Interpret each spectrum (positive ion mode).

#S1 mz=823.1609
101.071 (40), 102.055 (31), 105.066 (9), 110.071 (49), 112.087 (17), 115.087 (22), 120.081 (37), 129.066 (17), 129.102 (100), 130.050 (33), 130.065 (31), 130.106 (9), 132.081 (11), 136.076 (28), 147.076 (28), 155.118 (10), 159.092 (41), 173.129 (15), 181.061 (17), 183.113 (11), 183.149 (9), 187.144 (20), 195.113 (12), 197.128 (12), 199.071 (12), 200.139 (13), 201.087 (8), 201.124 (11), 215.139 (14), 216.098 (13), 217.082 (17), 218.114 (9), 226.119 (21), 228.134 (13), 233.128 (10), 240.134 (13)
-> No confident match or formula. Retention 28.9 min.

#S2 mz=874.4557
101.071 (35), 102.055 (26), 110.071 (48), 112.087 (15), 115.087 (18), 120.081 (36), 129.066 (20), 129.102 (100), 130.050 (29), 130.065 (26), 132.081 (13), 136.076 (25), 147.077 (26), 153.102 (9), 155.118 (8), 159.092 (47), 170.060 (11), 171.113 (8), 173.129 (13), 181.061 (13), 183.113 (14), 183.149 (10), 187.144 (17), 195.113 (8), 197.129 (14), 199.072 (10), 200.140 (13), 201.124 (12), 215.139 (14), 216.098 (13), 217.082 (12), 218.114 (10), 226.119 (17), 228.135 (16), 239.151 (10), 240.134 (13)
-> No confident match or formula. Retention 28.9 min.

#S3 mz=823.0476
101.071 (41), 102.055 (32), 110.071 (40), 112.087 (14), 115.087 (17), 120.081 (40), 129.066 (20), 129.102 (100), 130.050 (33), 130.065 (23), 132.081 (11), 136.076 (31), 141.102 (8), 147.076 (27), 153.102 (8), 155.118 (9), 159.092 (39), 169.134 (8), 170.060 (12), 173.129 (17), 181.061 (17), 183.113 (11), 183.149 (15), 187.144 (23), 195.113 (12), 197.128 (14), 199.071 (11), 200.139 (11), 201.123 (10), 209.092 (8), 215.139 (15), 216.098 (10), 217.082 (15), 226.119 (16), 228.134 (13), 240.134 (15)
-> No annotation. Retention 28.9 min.

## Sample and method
Source: Mus musculus
Instrument: Orbitrap ID-X
Preparation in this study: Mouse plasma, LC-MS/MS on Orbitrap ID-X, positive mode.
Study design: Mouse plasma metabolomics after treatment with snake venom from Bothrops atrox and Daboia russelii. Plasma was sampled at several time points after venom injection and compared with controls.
Treatment: untreated control
Material: plasma
Method: positive mode, Orbitrap ID-X
Project: Snake Metabolomics bothrops Daboia
MassIVE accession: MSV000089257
